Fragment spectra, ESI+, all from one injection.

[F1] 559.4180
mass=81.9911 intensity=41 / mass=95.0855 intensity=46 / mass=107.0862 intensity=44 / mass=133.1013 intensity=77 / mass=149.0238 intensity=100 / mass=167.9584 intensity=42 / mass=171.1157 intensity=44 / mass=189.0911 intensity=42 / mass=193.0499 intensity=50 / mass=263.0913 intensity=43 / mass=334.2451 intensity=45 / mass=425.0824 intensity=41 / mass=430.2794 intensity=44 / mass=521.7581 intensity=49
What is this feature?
The ion is C29H60NaO8+. Another ion of the same compound would help confirm this. Eluted at 21.0 min.

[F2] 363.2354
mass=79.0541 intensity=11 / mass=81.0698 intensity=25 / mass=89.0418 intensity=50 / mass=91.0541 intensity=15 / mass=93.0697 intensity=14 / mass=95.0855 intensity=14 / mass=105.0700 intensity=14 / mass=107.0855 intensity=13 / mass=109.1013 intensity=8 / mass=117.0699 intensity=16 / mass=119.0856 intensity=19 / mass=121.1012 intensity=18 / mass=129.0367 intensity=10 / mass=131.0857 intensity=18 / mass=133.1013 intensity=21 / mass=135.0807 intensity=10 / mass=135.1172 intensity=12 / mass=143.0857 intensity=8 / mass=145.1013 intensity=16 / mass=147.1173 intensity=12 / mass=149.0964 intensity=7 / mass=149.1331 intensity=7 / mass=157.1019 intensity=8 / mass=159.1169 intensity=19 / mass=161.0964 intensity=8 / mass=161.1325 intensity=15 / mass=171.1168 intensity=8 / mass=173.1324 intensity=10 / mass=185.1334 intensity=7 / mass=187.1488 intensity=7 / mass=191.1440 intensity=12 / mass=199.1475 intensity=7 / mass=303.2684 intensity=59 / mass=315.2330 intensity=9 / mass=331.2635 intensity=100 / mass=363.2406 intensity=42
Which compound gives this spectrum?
Tentative formulas, best first: C22H35O2S+ 0.87. Under C22H35O2S+: fragments: 331.2635 C22H35O2+, 303.2684 C21H35O+, 199.1475 C15H19+, 191.1440 C13H19O+, 187.1488 C14H19+, 185.1334 C14H17+, 173.1324 C13H17+, 171.1168 C13H15+, 161.1325 C12H17+, 161.0964 C11H13O+, 159.1169 C12H15+, 157.1019 C12H13+, 149.1331 C11H17+, 149.0964 C10H13O+, 147.1173 C11H15+, 145.1013 C11H13+, 143.0857 C11H11+, 135.1172 C10H15+, 135.0807 C9H11O+, 133.1013 C10H13+, 131.0857 C10H11+, 129.0367 C6H9OS+, 121.1012 C9H13+, 119.0856 C9H11+, 117.0699 C9H9+, 109.1013 C8H13+, 107.0855 C8H11+, 105.0700 C8H9+, 95.0855 C7H11+, 93.0697 C7H9+, 91.0541 C7H7+, 89.0418 C4H9S+, 81.0698 C6H9+, 79.0541 C6H7+. Eluted at 21.2 min.

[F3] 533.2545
mass=471.2541 intensity=3 / mass=487.2550 intensity=3 / mass=500.2211 intensity=8 / mass=501.2252 intensity=3 / mass=505.2624 intensity=8 / mass=506.2645 intensity=3 / mass=515.1492 intensity=5 / mass=515.1825 intensity=7 / mass=515.2443 intensity=100 ion=C33H31N4O2+ (H2O lost) / mass=516.1846 intensity=2 / mass=516.2474 intensity=31 / mass=518.2305 intensity=3 / mass=533.2548 intensity=24 ion=precursor
What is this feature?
Ion formula probably C33H33N4O3+. Eluted at 21.3 min.

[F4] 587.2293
mass=455.2232 intensity=23 ion=C31H27N4+ / mass=456.2290 intensity=21 / mass=457.2362 intensity=7 / mass=481.2023 intensity=17 ion=C32H25N4O+ / mass=482.2089 intensity=34 / mass=483.1311 intensity=4 / mass=483.1586 intensity=5 ion=C33H23O4+ / mass=483.2176 intensity=83 / mass=484.2238 intensity=59 / mass=485.2321 intensity=21 ion=C32H29N4O+ / mass=487.2121 intensity=16 ion=C31H27N4O2+ / mass=488.2146 intensity=8 / mass=496.1888 intensity=11 ion=C32H24N4O2+• / mass=497.1928 intensity=5 / mass=499.2130 intensity=12 ion=C32H27N4O2+ (C3H4O3 lost) / mass=500.2197 intensity=22 ion=C32H28N4O2+• / mass=501.2253 intensity=11 / mass=502.2326 intensity=3 / mass=509.1951 intensity=3 / mass=510.2041 intensity=3 / mass=511.1188 intensity=5 / mass=511.1512 intensity=8 / mass=511.2130 intensity=100 ion=C33H27N4O2+ (C2H4O3 lost) / mass=512.1260 intensity=3 / mass=512.2173 intensity=50 / mass=513.2396 intensity=13 ion=C34H31N3O2+• / mass=514.2543 intensity=4 / mass=515.2526 intensity=4 / mass=527.1446 intensity=5 / mass=527.2078 intensity=54 ion=C33H27N4O3+ (C2H4O2 lost) / mass=528.2119 intensity=28 / mass=529.2188 intensity=7 / mass=543.1737 intensity=4 / mass=543.2394 intensity=38 ion=C34H31N4O3+ (CO2 lost) / mass=544.2437 intensity=21 / mass=545.2598 intensity=6
What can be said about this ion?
Ion formula probably C35H31N4O5+. This scan alone may not settle the call. Eluted at 21.3 min.
Ranked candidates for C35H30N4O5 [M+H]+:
  C=CC1=C(C)c2cc3[nH]c(c(C=CC(=O)O)c3C)c3c4nc(cc5[nH]c(cc1n2)c(C)c5C=C)C(C)=C4C(=O)C3C(=O)OC: 0.27
  none of these: 0.73

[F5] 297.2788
mass=55.0541 intensity=11 ion=C4H7+ / mass=57.0697 intensity=21 ion=C4H9+ / mass=67.0540 intensity=18 ion=C5H7+ / mass=69.0697 intensity=71 ion=C5H9+ / mass=71.0854 intensity=29 ion=C5H11+ / mass=79.0541 intensity=9 ion=C6H7+ / mass=81.0697 intensity=55 ion=C6H9+ / mass=83.0854 intensity=93 ion=C6H11+ / mass=85.1010 intensity=26 ion=C6H13+ / mass=93.0697 intensity=35 ion=C7H9+ / mass=95.0854 intensity=76 ion=C7H11+ / mass=97.0647 intensity=36 ion=C6H9O+ / mass=97.1010 intensity=99 ion=C7H13+ / mass=107.0855 intensity=46 ion=C8H11+ / mass=109.1011 intensity=53 ion=C8H13+ / mass=111.0804 intensity=30 ion=C7H11O+ / mass=111.1167 intensity=50 ion=C8H15+ / mass=121.1012 intensity=81 ion=C9H13+ / mass=122.0713 intensity=20 / mass=123.1168 intensity=29 ion=C9H15+ / mass=125.0961 intensity=27 ion=C8H13O+ / mass=125.1325 intensity=14 ion=C9H17+ / mass=129.0911 intensity=11 ion=C7H13O2+ / mass=135.1169 intensity=100 ion=C10H15+ / mass=137.1327 intensity=14 ion=C10H17+ / mass=139.1118 intensity=29 ion=C9H15O+ / mass=149.1326 intensity=79 ion=C11H17+ / mass=151.1484 intensity=11 ion=C11H19+ / mass=153.1274 intensity=19 ion=C10H17O+ / mass=163.1483 intensity=49 ion=C12H19+ / mass=167.1432 intensity=15 ion=C11H19O+ / mass=177.1640 intensity=35 / mass=191.1795 intensity=24 / mass=205.1949 intensity=11 / mass=247.2422 intensity=79 ion=C18H31+ (CH6O2 lost) / mass=265.2529 intensity=54 ion=C18H33O+ (CH4O lost)
Which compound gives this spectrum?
Tentatively the lipid FA 18:1 methyl ester (C19H36O2, [M+H]+). Eluted at 21.7 min.

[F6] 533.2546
mass=83.0856 intensity=3 ion=C6H11+ / mass=95.0855 intensity=4 ion=C7H11+ / mass=195.0032 intensity=5 / mass=433.2466 intensity=3 / mass=460.2353 intensity=4 / mass=461.2743 intensity=23 / mass=476.2187 intensity=7 / mass=477.2274 intensity=20 ion=C30H29N4O2+ (C3H4O lost) / mass=489.2723 intensity=9 / mass=501.2405 intensity=4 / mass=504.2599 intensity=3 / mass=505.2002 intensity=4 / mass=505.2601 intensity=65 ion=C32H33N4O2+ (CO lost) / mass=533.2538 intensity=100 ion=precursor
What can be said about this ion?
C33H33N4O3+; most likely C33H32N4O3 as [M+H]+. No structure assigned. Eluted at 21.9 min.

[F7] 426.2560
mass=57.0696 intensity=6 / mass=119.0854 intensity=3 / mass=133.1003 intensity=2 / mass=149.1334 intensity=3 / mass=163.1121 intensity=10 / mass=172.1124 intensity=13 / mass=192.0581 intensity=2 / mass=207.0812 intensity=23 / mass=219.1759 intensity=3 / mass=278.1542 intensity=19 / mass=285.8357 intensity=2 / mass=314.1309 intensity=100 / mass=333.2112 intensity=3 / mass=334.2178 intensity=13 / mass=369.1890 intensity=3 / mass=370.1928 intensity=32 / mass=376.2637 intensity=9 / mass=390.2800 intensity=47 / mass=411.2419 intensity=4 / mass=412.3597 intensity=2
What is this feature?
Mass differences fit HCl to 390.2800, C4H8 to 370.1928. Tentative formulas, best first: C27H37ClNO+ 0.56. The first would be C27H36ClNO as [M+H]+. Under C27H37ClNO+: peaks explained: 390.2800 C27H36NO+, 376.2637 C26H34NO+, 370.1928 C23H29ClNO+, 314.1309 C19H21ClNO+, 278.1542 C19H20NO+, 207.0812 C15H11O+, 172.1124 C12H14N+, 163.1121 C11H15O+, 57.0696 C4H9+. Eluted at 22.1 min.

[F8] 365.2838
mass=54.9251 intensity=1 / mass=58.9969 intensity=2 / mass=65.0695 intensity=2 / mass=70.9630 intensity=2 / mass=81.0697 intensity=14 ion=C6H9+ / mass=95.0853 intensity=5 ion=C7H11+ / mass=97.1009 intensity=2 ion=C7H13+ / mass=107.0490 intensity=5 ion=C7H7O+ / mass=107.0856 intensity=4 ion=C8H11+ / mass=109.1013 intensity=5 ion=C8H13+ / mass=121.1009 intensity=2 ion=C9H13+ / mass=133.1014 intensity=3 ion=C10H13+ / mass=135.1165 intensity=3 ion=C10H15+ / mass=137.1322 intensity=3 ion=C10H17+ / mass=147.1168 intensity=3 ion=C11H15+ / mass=157.1010 intensity=3 ion=C12H13+ / mass=159.1170 intensity=4 ion=C12H15+ / mass=161.0956 intensity=4 ion=C11H13O+ / mass=183.1175 intensity=2 ion=C14H15+ / mass=195.1158 intensity=2 ion=C15H15+ / mass=201.1279 intensity=4 ion=C14H17O+ / mass=225.1652 intensity=3 / mass=331.3487 intensity=3 / mass=365.2838 intensity=100 ion=precursor
Annotation?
Ion formula probably C26H37O+. Eluted at 22.1 min.
Ranked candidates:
  Inecalcitol, CC(CC#CC(C)(C)O)C1CCC2C(=CC=C3CC(O)CC(O)C3)CCCC21C as [M+H-2H2O]+: 0.22
  C=C1C(=CC=C2CCCC3(C)C2CCC3C(C)C#CC=O)CC(C)CC1C as [M+H]+: 0.07
  none of these: 0.71

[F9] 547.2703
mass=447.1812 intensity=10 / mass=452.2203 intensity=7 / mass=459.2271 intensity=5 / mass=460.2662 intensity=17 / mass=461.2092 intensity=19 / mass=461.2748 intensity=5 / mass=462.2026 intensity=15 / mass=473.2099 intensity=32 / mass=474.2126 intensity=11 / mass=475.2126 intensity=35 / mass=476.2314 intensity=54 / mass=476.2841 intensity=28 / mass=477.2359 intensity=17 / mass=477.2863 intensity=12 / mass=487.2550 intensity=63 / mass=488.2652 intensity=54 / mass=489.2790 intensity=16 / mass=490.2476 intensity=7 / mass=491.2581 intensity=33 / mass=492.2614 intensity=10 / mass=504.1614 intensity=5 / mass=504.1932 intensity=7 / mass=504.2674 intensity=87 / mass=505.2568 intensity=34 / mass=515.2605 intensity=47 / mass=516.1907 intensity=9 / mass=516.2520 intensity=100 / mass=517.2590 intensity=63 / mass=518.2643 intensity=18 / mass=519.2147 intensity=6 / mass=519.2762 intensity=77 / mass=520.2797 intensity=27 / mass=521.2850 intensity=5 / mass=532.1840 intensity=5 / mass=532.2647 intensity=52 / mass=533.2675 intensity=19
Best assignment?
Mass differences fit CO to 519.2762, CH2O to 517.2590. Eluted at 22.2 min.

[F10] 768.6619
mass=69.0701 intensity=5 ion=C5H9+ / mass=83.0854 intensity=7 ion=C6H11+ / mass=97.1011 intensity=10 ion=C7H13+ / mass=111.1170 intensity=6 ion=C8H15+ / mass=124.0400 intensity=4 / mass=125.1334 intensity=2 / mass=126.0551 intensity=40 ion=C6H8NO2+ / mass=199.1693 intensity=10 ion=C12H23O2+ / mass=227.2010 intensity=10 ion=C14H27O2+ / mass=291.2720 intensity=2 / mass=348.3264 intensity=10 ion=C23H42NO+ / mass=358.3100 intensity=8 ion=C24H40NO+ / mass=376.3214 intensity=100 ion=C24H42NO2+ / mass=377.3249 intensity=9 / mass=419.3691 intensity=2
Best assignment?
Ion formula probably C48H86N3O4+. Eluted at 22.2 min.

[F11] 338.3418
mass=57.0697 intensity=17 ion=C4H9+ / mass=67.0542 intensity=19 ion=C5H7+ / mass=69.0698 intensity=67 ion=C5H9+ / mass=71.0855 intensity=36 ion=C5H11+ / mass=81.0698 intensity=41 ion=C6H9+ / mass=83.0855 intensity=89 ion=C6H11+ / mass=85.1012 intensity=31 ion=C6H13+ / mass=86.0602 intensity=20 ion=C4H8NO+ / mass=93.0700 intensity=21 ion=C7H9+ / mass=95.0855 intensity=72 ion=C7H11+ / mass=97.0650 intensity=26 ion=C6H9O+ / mass=97.1011 intensity=100 ion=C7H13+ / mass=100.0757 intensity=42 ion=C5H10NO+ / mass=107.0853 intensity=28 ion=C8H11+ / mass=109.1013 intensity=49 ion=C8H13+ / mass=111.0805 intensity=37 ion=C7H11O+ / mass=111.1169 intensity=60 ion=C8H15+ / mass=114.0913 intensity=56 ion=C6H12NO+ / mass=121.1013 intensity=58 ion=C9H13+ / mass=123.1170 intensity=29 ion=C9H15+ / mass=125.0961 intensity=30 ion=C8H13O+ / mass=125.1327 intensity=19 ion=C9H17+ / mass=128.1073 intensity=41 ion=C7H14NO+ / mass=135.1171 intensity=64 ion=C10H15+ / mass=139.1120 intensity=32 ion=C9H15O+ / mass=142.1230 intensity=19 ion=C8H16NO+ / mass=149.1327 intensity=59 ion=C11H17+ / mass=153.1274 intensity=20 ion=C10H17O+ / mass=156.1383 intensity=18 ion=C9H18NO+ / mass=163.1482 intensity=37 ion=C12H19+ / mass=167.1432 intensity=13 ion=C11H19O+ / mass=177.1642 intensity=14 ion=C13H21+ / mass=184.1693 intensity=14 ion=C11H22NO+ / mass=303.3048 intensity=54 ion=C22H39+ (H2O + NH3 lost) / mass=321.3157 intensity=36 ion=C22H41O+ (NH3 lost) / mass=338.3417 intensity=70 ion=precursor
Annotation?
C22H44NO+; most likely C22H43NO as [M+H]+. No structure assigned. Eluted at 22.3 min.

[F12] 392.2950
mass=149.0235 intensity=2 / mass=173.1195 intensity=4 / mass=280.1693 intensity=15 ion=C19H22NO+ / mass=320.2019 intensity=14 / mass=321.2115 intensity=3 / mass=336.2323 intensity=100 ion=C23H30NO+ (C4H8 lost) / mass=384.0007 intensity=7 / mass=385.0078 intensity=2 / mass=392.2949 intensity=12 ion=precursor
Identity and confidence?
C27H38NO+; most likely C27H37NO as [M+H]+. No structure assigned. Eluted at 22.3 min.

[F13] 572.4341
mass=82.0650 intensity=7 ion=C5H8N+ / mass=93.0699 intensity=2 / mass=96.0810 intensity=5 ion=C6H10N+ / mass=121.1010 intensity=2 / mass=124.0066 intensity=6 ion=C2H6NO3S+ / mass=138.0224 intensity=7 ion=C3H8NO3S+ / mass=150.0219 intensity=14 ion=C4H8NO3S+ / mass=264.2689 intensity=100 ion=C18H34N+ / mass=346.2410 intensity=61 ion=C18H36NO3S+ / mass=431.3679 intensity=2 / mass=456.5338 intensity=2
Identity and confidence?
C32H62NO5S+; most likely C32H61NO5S as [M+H]+. No structure assigned. Eluted at 22.4 min.
Ranked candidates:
  CCCCC=CCCCCCCCC(=O)NC(CS(=O)(=O)O)C(O)C=CCCCCCCCCCCCCC as [M+H]+: 0.43
  CCCCCCCCCCCCCC=CC(O)C(CS(=O)(=O)O)NC(=O)C(O)CCCCCCCCCCCC as [M+H-H2O]+: 0.08
  none of these: 0.49

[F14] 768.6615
mass=69.0696 intensity=5 ion=C5H9+ / mass=83.0853 intensity=6 ion=C6H11+ / mass=97.1011 intensity=8 ion=C7H13+ / mass=111.1171 intensity=4 ion=C8H15+ / mass=124.0395 intensity=4 / mass=126.0550 intensity=34 ion=C6H8NO2+ / mass=273.2582 intensity=4 ion=C20H33+ / mass=348.3263 intensity=10 ion=C23H42NO+ / mass=358.3097 intensity=7 ion=C24H40NO+ / mass=376.2803 intensity=3 / mass=376.3216 intensity=100 ion=C24H42NO2+ / mass=377.3245 intensity=9 / mass=516.3910 intensity=2
Identity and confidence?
Ion formula probably C48H86N3O4+. Eluted at 22.4 min.

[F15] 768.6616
mass=69.0698 intensity=4 ion=C5H9+ / mass=83.0854 intensity=7 ion=C6H11+ / mass=85.1012 intensity=2 / mass=97.1011 intensity=10 ion=C7H13+ / mass=111.1171 intensity=4 / mass=124.0397 intensity=6 ion=C6H6NO2+ / mass=126.0550 intensity=33 ion=C6H8NO2+ / mass=273.2597 intensity=2 / mass=291.2695 intensity=2 / mass=348.3259 intensity=9 ion=C23H42NO+ / mass=358.3108 intensity=8 ion=C24H40NO+ / mass=376.3214 intensity=100 ion=C24H42NO2+ / mass=377.3259 intensity=9
Annotation?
Ion formula probably C48H86N3O4+. Eluted at 22.4 min.

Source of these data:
Source given for the study: environmental samples
Mass spectrometer: Q Exactive
Preparation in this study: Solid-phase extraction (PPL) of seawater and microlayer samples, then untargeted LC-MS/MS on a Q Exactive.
Setting: seaspray mesocosm
Extract: solid-phase extraction (PPL)
Material: total organic matter
Title: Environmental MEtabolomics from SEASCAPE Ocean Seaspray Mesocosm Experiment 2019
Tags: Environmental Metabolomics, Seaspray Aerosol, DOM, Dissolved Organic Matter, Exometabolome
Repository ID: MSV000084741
